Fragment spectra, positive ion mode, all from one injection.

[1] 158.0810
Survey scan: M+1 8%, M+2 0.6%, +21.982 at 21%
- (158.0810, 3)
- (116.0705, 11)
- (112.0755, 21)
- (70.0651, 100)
Likely N-acetylproline, CC(=O)N1CCCC1C(=O)O (C7H11NO3, [M+H]+). Class: Carboxylic acids and derivatives. A better scan would help confirm this. Observed at 2.5 min. Energy setting: 60.
Structure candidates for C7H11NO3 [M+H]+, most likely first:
0.78 N-acetylproline, CC(=O)N1CCCC1C(=O)O
0.22 not listed
Peak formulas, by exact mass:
158.0810 C7H12NO3+ (precursor)
116.0705 C5H10NO2+ (loss of C2H2O)
112.0755 C6H10NO+ (loss of CH2O2)
70.0651 C4H8N+ pyrrolinium (proline/pyrrolidine immonium)

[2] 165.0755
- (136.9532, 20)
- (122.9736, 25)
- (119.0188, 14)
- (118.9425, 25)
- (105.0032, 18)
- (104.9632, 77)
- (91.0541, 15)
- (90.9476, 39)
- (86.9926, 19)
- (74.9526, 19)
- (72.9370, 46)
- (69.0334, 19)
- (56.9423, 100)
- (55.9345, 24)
Ion C6H13O5+, likely [M+H]+ of C6H12O5; structure open. Much of the strong signal is not assigned to this ion. The spectrum may be mixed. Observed at 3.1 min. Energy setting: 60.

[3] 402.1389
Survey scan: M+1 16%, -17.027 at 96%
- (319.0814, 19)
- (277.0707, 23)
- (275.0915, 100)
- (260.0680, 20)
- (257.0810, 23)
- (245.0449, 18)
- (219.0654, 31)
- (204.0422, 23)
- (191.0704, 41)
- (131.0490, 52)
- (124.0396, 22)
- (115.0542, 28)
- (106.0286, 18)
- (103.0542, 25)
Tentative composition C17H24NO10+. Observed at 3.2 min. Energy setting: 60.
Peak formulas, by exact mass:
319.0814 C16H15O7+ (loss of CH9NO3)
277.0707 C14H13O6+
275.0915 C15H15O5+
260.0680 C14H12O5+•
257.0810 C15H13O4+
219.0654 C12H11O4+
204.0422 C11H8O4+•
191.0704 C11H11O3+
131.0490 C9H7O+
115.0542 C9H7+
103.0542 C8H7+

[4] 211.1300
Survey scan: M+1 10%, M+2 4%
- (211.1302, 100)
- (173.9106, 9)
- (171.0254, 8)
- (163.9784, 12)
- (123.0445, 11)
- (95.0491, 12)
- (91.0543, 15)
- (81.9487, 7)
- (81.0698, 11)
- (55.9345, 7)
Ion formula C10H20NaO3+; adduct and structure open. Another ion of the same compound would help confirm this. Observed at 3.2 min. Energy setting: 60.

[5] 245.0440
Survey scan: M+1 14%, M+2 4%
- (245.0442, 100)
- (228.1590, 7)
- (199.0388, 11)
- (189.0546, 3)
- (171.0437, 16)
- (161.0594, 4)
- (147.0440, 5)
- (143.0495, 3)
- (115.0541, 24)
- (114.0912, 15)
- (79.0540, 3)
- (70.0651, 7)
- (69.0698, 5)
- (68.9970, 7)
Neutral losses: CH2O2 to 199.0388, C2H2O3 to 171.0437. By mass alone: 115.0541 C9H7+, 70.0651 C4H8N+. Possible markers: 70.0651 (proline immonium). Observed at 3.3 min. Energy setting: 60.

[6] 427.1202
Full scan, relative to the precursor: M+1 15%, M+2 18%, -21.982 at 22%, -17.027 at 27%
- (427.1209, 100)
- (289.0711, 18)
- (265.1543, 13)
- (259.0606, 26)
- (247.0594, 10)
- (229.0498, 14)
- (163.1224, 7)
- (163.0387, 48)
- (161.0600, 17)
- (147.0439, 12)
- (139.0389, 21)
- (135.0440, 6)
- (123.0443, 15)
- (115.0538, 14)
By mass alone: 163.1224 C10H15N2+, 139.0389 C7H7O3+, 123.0443 C7H7O2+, 115.0538 C9H7+. Observed at 3.5 min. Energy setting: 60.

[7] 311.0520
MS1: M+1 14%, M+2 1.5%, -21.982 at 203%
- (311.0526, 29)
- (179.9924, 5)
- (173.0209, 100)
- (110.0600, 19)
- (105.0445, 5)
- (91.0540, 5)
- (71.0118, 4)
Tentative composition C15H12NaO6+. Observed at 3.5 min. Energy setting: 60.
Peak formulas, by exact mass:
311.0526 C15H12NaO6+ (precursor)
173.0209 C8H6NaO3+
91.0540 C7H7+

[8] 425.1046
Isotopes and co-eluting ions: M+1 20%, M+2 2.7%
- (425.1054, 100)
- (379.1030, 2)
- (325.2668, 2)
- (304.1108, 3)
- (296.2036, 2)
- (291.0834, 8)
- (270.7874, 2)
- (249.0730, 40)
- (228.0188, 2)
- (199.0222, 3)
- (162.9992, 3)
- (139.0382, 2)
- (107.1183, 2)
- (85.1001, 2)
Ion C17H22NaO11+, likely [M+Na]+ of C17H22O11; structure open. A better scan would help confirm this. Observed at 3.8 min. Energy setting: 60.
Peak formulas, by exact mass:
425.1054 C17H22NaO11+ (precursor)
291.0834 C13H16NaO6+
249.0730 C11H14NaO5+
162.9992 C6H4NaO4+
139.0382 C7H7O3+

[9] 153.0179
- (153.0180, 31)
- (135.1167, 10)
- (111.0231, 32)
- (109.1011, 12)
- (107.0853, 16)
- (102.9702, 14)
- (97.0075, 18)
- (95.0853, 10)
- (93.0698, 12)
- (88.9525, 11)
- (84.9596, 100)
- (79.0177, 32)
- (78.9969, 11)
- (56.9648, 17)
Ion formula C7H5O4+; adduct and structure open. Much of the strong signal is not assigned to this ion. The spectrum may be mixed. Observed at 4.0 min. Energy setting: 60.

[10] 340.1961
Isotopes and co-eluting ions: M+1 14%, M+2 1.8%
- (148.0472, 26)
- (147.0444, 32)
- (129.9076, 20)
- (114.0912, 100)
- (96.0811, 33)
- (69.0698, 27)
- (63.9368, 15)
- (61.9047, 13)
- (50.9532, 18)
By mass alone: 114.0912 C6H12NO+, 96.0811 C6H10N+, 69.0698 C5H9+. Observed at 4.2 min. Energy setting: 60.

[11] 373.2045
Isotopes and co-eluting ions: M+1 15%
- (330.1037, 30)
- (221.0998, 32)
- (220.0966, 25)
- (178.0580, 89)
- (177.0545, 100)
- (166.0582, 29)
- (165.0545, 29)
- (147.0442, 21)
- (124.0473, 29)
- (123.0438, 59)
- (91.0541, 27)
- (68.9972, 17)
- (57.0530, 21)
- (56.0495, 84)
By mass alone: 123.0438 C7H7O2+, 91.0541 C7H7+, 56.0495 C3H6N+. Possible markers: 91.0541 (benzyl or tropylium). Observed at 4.2 min. Energy setting: 60.

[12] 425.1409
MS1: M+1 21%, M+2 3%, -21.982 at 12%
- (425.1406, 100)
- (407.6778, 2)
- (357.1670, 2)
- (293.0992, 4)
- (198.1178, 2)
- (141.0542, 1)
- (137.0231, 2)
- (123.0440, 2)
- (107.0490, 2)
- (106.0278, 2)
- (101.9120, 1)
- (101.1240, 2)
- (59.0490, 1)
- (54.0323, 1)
Neutral losses: C5H8O4 to 293.0992. By mass alone: 141.0542 C7H9O3+, 123.0440 C7H7O2+, 107.0490 C7H7O+, 59.0490 C3H7O+. Observed at 4.3 min. Energy setting: 60.

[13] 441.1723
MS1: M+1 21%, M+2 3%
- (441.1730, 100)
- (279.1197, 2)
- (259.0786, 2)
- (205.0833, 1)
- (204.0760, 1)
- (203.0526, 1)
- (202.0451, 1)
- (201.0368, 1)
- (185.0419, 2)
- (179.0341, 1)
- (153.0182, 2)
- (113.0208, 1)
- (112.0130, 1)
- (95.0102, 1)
Tentatively COc1cc(CCCO)ccc1OC(CO)COC1OC(CO)C(O)C(O)C1O or a related isomer (C19H30O10, [M+Na]+). Observed at 4.4 min. Energy setting: 60.
Structure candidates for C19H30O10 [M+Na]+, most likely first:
0.17 COc1cc(CCCO)ccc1OC(CO)COC1OC(CO)C(O)C(O)C1O
0.04 CCC(O)c1ccc(OC(CO)COC2OC(CO)C(O)C(O)C2O)c(OC)c1
0.79 not listed
Peak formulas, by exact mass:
441.1730 C19H30NaO10+ (precursor)
279.1197 C13H20NaO5+
259.0786 C9H16NaO7+
205.0833 C10H14NaO3+
204.0760 C10H13NaO3+•
203.0526 C6H12NaO6+
201.0368 C6H10NaO6+
185.0419 C6H10NaO5+
179.0341 C9H7O4+
153.0182 C7H5O4+
113.0208 C3H6NaO3+
95.0102 C3H4NaO2+

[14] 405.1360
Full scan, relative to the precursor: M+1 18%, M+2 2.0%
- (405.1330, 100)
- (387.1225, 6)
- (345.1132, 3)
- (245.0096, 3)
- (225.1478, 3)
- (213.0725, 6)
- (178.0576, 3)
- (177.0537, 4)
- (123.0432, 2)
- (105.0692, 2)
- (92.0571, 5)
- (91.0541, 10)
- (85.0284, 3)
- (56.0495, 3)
By mass alone: 91.0541 C7H7+, 85.0284 C4H5O2+, 56.0495 C3H6N+. Possible markers: 91.0541 (benzyl or tropylium). Observed at 4.5 min. Energy setting: 60.

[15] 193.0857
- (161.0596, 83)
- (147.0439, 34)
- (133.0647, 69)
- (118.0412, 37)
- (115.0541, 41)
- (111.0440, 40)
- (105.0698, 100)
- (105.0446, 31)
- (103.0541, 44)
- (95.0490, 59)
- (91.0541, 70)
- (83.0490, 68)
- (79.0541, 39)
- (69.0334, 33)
Likely Sinapyl alcohol, COc1cc(C=CCO)cc(OC)c1O or a close isomer (C11H14O4, [M+H-H2O]+). The spectrum may be mixed. Observed at 4.8 min. Energy setting: 60.
Structure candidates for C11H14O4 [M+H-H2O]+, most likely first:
0.48 Sinapyl alcohol, COc1cc(C=CCO)cc(OC)c1O
0.52 not listed
Peak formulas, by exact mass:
161.0596 C10H9O2+ (loss of CH4O)
147.0439 C9H7O2+ (loss of C2H6O)
133.0647 C9H9O+ (loss of C2H4O2)
118.0412 C8H6O+•
115.0541 C9H7+ (loss of C2H6O3)
111.0440 C6H7O2+ (loss of C5H6O)
105.0698 C8H9+ (loss of C3H4O3)
103.0541 C8H7+ (loss of C3H6O3)
95.0490 C6H7O+ (loss of C5H6O2)
91.0541 C7H7+
83.0490 C5H7O+
79.0541 C6H7+
69.0334 C4H5O+

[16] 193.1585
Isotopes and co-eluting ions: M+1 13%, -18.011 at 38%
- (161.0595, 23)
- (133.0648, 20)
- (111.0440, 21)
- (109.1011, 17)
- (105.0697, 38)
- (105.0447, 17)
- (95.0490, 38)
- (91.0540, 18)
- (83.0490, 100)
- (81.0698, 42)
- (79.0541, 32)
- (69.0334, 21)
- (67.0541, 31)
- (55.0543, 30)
Ion C13H21O+, likely [M+H]+ of C13H20O; structure open. Observed at 4.9 min. Energy setting: 60.
Structure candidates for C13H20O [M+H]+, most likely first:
0.08 Ionone, CC(=O)C=CC1C(C)=CCCC1(C)C
0.08 pseudoionone, CC(=O)C=CC=C(C)CCC=C(C)C
0.84 not listed
Peak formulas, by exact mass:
109.1011 C8H13+ (loss of C5H8O)
105.0697 C8H9+ (loss of C5H12O)
95.0490 C6H7O+ (loss of C7H14)
91.0540 C7H7+
83.0490 C5H7O+
81.0698 C6H9+
79.0541 C6H7+
69.0334 C4H5O+
67.0541 C5H7+
55.0543 C4H7+

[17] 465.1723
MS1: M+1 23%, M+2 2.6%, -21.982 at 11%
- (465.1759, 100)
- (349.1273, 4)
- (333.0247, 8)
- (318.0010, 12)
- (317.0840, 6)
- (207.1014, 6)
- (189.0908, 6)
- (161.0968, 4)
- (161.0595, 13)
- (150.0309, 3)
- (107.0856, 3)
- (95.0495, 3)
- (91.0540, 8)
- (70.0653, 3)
By mass alone: 107.0856 C8H11+, 95.0495 C6H7O+, 91.0540 C7H7+, 70.0653 C4H8N+. Possible markers: 91.0540 (benzyl or tropylium), 70.0653 (proline immonium). Observed at 5.3 min. Energy setting: 60.

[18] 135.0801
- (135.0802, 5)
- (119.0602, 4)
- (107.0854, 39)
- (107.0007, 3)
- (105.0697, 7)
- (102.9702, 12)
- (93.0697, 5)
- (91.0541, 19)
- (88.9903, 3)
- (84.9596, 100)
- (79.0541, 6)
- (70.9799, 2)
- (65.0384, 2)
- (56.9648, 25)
Ion formula C9H11O+; adduct and structure open. A better scan would help confirm this. Much of the strong signal is not assigned to this ion. The spectrum may be mixed. Observed at 5.5 min. Energy setting: 60.

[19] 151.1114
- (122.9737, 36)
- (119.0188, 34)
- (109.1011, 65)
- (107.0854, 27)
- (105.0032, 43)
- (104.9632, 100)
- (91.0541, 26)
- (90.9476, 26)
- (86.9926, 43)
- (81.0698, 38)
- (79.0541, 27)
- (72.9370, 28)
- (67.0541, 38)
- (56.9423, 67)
Ion formula C10H15O+; adduct and structure open. Much of the strong signal is not assigned to this ion. The spectrum may be mixed. Observed at 5.6 min. Energy setting: 60.

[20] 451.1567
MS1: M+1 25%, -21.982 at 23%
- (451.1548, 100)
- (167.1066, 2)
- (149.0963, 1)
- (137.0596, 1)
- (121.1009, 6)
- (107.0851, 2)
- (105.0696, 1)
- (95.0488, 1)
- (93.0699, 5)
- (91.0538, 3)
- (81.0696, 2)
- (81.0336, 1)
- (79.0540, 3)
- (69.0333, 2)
By mass alone: 167.1066 C10H15O2+, 149.0963 C10H13O+, 137.0596 C8H9O2+, 121.1009 C9H13+, 107.0851 C8H11+, 105.0696 C8H9+, 95.0488 C6H7O+, 93.0699 C7H9+, 91.0538 C7H7+, 81.0696 C6H9+, 81.0336 C5H5O+, 79.0540 C6H7+, 69.0333 C4H5O+. Possible markers: 91.0538 (benzyl or tropylium). Candidate ion formulas, none certain: C20H28NaO10+ 0.42. Observed at 6.0 min. Energy setting: 60.

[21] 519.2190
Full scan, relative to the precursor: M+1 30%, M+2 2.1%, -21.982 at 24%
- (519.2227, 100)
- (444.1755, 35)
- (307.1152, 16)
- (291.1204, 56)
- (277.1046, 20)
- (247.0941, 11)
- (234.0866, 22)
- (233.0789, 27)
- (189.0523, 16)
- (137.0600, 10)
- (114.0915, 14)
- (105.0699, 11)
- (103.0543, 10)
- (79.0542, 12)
By mass alone: 137.0600 C8H9O2+, 114.0915 C6H12NO+, 105.0699 C8H9+, 103.0543 C8H7+, 79.0542 C6H7+. Observed at 6.5 min. Energy setting: 60.

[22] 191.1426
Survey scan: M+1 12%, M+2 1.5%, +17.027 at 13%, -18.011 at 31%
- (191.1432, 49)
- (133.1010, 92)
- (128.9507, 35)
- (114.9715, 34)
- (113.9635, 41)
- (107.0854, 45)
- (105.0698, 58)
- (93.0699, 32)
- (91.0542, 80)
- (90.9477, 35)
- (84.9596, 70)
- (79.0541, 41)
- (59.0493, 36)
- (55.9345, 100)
Ion formula C13H19O+; adduct and structure open. Observed at 7.4 min. Energy setting: 60.
Peak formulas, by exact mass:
191.1432 C13H19O+ (precursor)
133.1010 C10H13+ (loss of C3H6O)
107.0854 C8H11+ (loss of C5H8O)
105.0698 C8H9+ (loss of C5H10O)
93.0699 C7H9+ (loss of C6H10O)
91.0542 C7H7+
79.0541 C6H7+
59.0493 C3H7O+

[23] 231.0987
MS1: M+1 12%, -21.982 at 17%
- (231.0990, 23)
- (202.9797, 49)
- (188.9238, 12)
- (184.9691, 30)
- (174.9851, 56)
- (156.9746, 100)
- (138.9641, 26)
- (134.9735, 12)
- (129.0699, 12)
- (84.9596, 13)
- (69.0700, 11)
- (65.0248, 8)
By mass alone: 69.0700 C5H9+. Observed at 7.5 min. Energy setting: 60.

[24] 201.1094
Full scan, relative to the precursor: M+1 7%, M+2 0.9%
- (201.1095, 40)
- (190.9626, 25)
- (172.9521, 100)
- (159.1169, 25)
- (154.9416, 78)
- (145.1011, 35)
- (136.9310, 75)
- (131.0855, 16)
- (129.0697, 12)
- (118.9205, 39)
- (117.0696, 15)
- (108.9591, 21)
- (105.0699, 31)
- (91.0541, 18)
Likely inorganic or metal-containing ion. Observed at 7.6 min. Energy setting: 60.

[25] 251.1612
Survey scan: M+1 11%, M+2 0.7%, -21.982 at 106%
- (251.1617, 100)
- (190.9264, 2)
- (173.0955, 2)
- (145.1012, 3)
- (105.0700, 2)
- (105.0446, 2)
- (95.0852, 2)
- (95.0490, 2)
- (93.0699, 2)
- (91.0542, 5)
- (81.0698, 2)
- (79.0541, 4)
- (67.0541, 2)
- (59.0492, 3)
Ion C13H24NaO3+, likely [M+Na]+ of C13H24O3; structure open. Another ion of the same compound would help confirm this. Observed at 7.9 min. Energy setting: 60.
Peak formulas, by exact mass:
251.1617 C13H24NaO3+ (precursor)
145.1012 C11H13+
105.0700 C8H9+
95.0852 C7H11+
95.0490 C6H7O+
93.0699 C7H9+
91.0542 C7H7+
81.0698 C6H9+
79.0541 C6H7+
67.0541 C5H7+
59.0492 C3H7O+

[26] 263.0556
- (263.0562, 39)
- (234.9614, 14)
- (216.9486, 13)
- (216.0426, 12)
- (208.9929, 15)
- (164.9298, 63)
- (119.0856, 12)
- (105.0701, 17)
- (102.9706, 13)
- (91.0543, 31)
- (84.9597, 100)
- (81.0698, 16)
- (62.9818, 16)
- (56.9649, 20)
Likely inorganic or metal-containing ion. Observed at 8.1 min. Energy setting: 60.

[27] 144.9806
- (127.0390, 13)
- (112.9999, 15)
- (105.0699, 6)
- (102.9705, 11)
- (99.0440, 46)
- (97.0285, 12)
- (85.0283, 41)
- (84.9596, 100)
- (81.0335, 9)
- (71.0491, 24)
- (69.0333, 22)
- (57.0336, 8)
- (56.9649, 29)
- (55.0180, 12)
Likely inorganic or metal-containing ion. A better scan would help confirm this. The spectrum may be mixed. Observed at 8.4 min. Energy setting: 60.

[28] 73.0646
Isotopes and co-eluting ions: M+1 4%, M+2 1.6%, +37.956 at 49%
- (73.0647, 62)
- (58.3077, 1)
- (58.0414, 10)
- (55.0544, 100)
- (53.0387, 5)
Ion C4H9O+, likely [M+H]+ of C4H8O; structure open. Class: Organooxygen compounds. Observed at 8.4 min. Energy setting: 60.
Structure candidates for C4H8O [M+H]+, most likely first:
0.30 Butanone, CCC(C)=O
0.11 2-methylpropanal, CC(C)C=O
0.59 not listed
Peak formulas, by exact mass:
73.0647 C4H9O+ (precursor)
55.0544 C4H7+ (loss of H2O)

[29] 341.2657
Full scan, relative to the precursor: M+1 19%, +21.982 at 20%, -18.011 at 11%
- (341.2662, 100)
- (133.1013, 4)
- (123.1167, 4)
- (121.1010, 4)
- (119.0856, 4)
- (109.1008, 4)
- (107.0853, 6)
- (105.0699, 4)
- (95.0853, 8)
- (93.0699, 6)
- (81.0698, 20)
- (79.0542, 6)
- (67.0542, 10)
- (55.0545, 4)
By mass alone: 133.1013 C10H13+, 123.1167 C9H15+, 121.1010 C9H13+, 119.0856 C9H11+, 109.1008 C8H13+, 107.0853 C8H11+, 105.0699 C8H9+, 95.0853 C7H11+, 93.0699 C7H9+, 81.0698 C6H9+, 79.0542 C6H7+, 67.0542 C5H7+, 55.0545 C4H7+. Observed at 8.4 min. Energy setting: 60.

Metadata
Mass spectrometer: Thermo Q Exactive Orbitrap
Run type: pooled QC
Method: positive mode
This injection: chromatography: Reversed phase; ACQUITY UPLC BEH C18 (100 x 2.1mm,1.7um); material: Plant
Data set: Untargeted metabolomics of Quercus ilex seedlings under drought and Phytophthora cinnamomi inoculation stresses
